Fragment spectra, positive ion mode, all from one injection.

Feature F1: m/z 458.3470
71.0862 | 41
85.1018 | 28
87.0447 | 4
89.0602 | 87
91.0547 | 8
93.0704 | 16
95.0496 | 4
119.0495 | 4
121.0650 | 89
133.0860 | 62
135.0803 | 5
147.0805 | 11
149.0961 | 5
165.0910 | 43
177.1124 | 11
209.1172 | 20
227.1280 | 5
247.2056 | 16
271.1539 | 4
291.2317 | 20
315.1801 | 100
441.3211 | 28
Fragment formulas: 315.1801 C16H27O6+, 165.0910 C10H13O2+, 121.0650 C8H9O+. Tentatively CCCCCCCCCc1ccc(OCCOCCOCCOCCOCCO)cc1 or a related isomer (C25H44O6, [M+NH4]+). RT 13.0 min.
Candidates for C25H44O6 [M+NH4]+, with the chance of each: CCCCCCC(C)(C)c1ccc(OCCOCCOCCOCCOCCO)cc1, p=0.28 | CCCCCCCCCc1ccc(OCCOCCOCCOCCOCCO)cc1, p=0.14 | not listed, p=0.58

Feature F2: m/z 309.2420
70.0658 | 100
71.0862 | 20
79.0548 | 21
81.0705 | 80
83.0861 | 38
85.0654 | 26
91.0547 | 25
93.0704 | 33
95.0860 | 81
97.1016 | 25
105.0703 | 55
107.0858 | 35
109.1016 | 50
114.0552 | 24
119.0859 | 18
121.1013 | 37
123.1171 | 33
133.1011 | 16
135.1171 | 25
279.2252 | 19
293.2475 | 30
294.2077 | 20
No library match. Formula: undetermined. Small ions: 121.1013 C9H13+, 109.1016 C8H13+, 107.0858 C8H11+, 105.0703 C8H9+, 95.0860 C7H11+, 83.0861 C6H11+, 81.0705 C6H9+, 70.0658 C4H8N+. Possible markers: 70.0658 (proline immonium). RT 13.0 min.

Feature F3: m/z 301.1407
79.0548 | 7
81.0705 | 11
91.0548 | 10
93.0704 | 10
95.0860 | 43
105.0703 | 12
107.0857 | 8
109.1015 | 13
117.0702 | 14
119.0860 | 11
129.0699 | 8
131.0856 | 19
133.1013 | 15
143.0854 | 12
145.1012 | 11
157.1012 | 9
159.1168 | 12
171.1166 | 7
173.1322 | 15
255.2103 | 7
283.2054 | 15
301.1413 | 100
Fragment formulas: 133.1013 C10H13+, 131.0856 C10H11+, 95.0860 C7H11+. Likely formula C16H22O4 ([M+Na]+, ion C16H22NaO4+). RT 13.0 min.

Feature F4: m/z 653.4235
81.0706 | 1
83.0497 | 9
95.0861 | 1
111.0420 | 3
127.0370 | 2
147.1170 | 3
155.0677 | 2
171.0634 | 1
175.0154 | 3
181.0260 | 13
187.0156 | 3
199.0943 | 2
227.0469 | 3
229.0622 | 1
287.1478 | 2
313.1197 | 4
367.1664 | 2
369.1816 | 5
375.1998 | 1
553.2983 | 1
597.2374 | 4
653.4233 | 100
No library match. Formula: undetermined. Small ions: 147.1170 C11H15+, 95.0861 C7H11+, 83.0497 C5H7O+, 81.0706 C6H9+. RT 13.1 min.

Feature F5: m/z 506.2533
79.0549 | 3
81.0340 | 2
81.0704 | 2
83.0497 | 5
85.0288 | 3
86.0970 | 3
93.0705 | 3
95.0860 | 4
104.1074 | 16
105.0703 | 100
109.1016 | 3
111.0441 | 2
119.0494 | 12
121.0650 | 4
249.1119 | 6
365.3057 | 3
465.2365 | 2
Fragments: 249.1119 C14H17O4+, 119.0494 C8H7O+, 105.0703 C8H9+. Best ion formula, uncertain: C30H36NO6+. RT 13.1 min.

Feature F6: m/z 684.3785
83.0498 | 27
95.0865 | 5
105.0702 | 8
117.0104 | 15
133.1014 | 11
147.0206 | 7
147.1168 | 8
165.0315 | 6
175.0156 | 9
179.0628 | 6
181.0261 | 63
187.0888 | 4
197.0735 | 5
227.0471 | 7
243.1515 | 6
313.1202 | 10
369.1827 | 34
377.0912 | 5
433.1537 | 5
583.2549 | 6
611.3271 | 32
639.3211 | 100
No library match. Candidate ion formulas, none certain: C35H60NO8P2+ (score 0.26, explains 94%). Neutral losses: C2H7N to 639.3211. Small ions: 147.1168 C11H15+, 133.1014 C10H13+, 105.0702 C8H9+, 83.0498 C5H7O+. RT 13.2 min.

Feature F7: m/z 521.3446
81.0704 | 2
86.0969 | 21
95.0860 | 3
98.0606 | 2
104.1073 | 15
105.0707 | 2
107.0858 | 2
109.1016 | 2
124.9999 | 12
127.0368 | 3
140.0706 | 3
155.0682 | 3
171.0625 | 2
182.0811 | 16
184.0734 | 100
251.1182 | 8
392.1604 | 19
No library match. Formula: undetermined. Small ions: 104.1073 C5H14NO+, 86.0969 C5H12N+. Possible markers: 104.1073 (choline). RT 13.2 min.

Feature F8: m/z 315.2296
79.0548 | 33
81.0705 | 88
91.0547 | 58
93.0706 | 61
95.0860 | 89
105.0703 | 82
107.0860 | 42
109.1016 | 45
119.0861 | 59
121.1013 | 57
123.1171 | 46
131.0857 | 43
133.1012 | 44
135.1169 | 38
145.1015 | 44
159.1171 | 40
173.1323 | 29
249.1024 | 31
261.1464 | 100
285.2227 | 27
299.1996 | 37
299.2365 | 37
Peaks explained: 119.0861 C9H11+, 105.0703 C8H9+, 95.0860 C7H11+, 93.0706 C7H9+, 91.0547 C7H7+, 81.0705 C6H9+. Likely formula C19H32O2 ([M+Na]+, ion C19H32NaO2+). RT 13.2 min.

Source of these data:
Listed for the study as a whole: Fungi, Bacteria, Eukaryota
Preparation in this study: Sediment extracts analysed by UHPLC coupled to Q Exactive Orbitrap mass spectrometer.
This injection: material: ocean sediment; method: UHPLC Q Exactive Orbitrap
Dataset: Ocean Sediments
